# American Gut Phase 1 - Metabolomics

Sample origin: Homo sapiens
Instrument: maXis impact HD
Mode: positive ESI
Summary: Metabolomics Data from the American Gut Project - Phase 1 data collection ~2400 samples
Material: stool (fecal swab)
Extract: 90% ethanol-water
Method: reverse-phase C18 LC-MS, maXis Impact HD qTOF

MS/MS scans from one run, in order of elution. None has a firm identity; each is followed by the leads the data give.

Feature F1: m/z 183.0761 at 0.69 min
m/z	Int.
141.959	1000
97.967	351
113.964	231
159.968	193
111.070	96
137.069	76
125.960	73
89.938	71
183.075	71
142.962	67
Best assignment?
Likely inorganic or metal-containing ion.

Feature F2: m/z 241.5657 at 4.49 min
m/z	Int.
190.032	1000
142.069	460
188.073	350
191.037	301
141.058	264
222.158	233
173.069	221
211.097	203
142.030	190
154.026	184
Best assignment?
No confident match or formula.

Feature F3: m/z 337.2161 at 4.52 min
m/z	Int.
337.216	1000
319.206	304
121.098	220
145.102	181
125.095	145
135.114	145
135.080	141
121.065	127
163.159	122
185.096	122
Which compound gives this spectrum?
Ion formula probably C23H29O2+.

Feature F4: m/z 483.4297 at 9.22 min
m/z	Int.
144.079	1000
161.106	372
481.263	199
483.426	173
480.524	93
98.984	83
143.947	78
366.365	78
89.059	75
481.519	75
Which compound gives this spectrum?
Ion formula C32H55N2O+; adduct and structure open. Some main peaks are unassigned, so the spectrum may be mixed.
